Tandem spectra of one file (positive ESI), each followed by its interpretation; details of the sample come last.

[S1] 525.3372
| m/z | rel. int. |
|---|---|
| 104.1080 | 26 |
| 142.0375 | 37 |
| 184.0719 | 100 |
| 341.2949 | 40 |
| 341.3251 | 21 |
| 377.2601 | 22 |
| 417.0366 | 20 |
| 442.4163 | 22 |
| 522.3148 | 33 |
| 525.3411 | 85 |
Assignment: Low-mass fragments fit 104.1080 C5H14NO+. Possible markers: 104.1080 (choline). Retention 545 s.

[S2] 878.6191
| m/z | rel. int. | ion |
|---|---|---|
| 252.2668 | 33 |  |
| 264.2667 | 100 |  |
| 265.2701 | 30 |  |
| 506.4932 | 31 | C33H64NO2+ |
| 518.4892 | 28 |  |
| 519.4962 | 26 |  |
| 536.5013 | 94 | C34H66NO3+ |
| 537.5119 | 28 |  |
| 554.5133 | 28 | C34H68NO4+ |
| 860.6072 | 45 | C46H86NO13+ (H2O lost) |
Assignment: The ion is C46H88NO14+. Likely class: Sphingolipids. Retention 712 s.

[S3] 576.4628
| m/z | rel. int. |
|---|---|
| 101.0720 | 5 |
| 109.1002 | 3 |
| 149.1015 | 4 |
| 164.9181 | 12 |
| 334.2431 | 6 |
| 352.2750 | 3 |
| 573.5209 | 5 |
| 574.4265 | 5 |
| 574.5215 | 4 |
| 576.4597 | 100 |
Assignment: Ion formula probably C33H63NNaO5+. Another ion of the same compound would help confirm this. Retention 806 s.

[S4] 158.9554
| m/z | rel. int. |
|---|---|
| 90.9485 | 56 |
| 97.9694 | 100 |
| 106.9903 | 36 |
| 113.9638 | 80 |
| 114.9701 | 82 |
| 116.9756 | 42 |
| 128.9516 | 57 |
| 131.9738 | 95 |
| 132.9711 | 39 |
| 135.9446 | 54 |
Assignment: Likely inorganic or metal-containing ion. Retention 898 s.

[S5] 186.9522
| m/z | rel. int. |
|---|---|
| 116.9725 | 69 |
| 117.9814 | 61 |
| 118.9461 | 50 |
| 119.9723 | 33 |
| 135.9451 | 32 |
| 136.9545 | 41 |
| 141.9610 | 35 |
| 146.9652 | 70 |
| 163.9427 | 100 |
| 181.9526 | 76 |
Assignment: Likely inorganic or metal-containing ion. A better scan would help confirm this. Retention 901 s.

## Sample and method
Source: Mus musculus
Instrument: maXis
Preparation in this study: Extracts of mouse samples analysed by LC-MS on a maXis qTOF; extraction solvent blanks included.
Model: STAM
Genotype: Pigr knockout
Title: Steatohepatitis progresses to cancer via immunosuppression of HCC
Tags: HCC, NAFLD, NASH
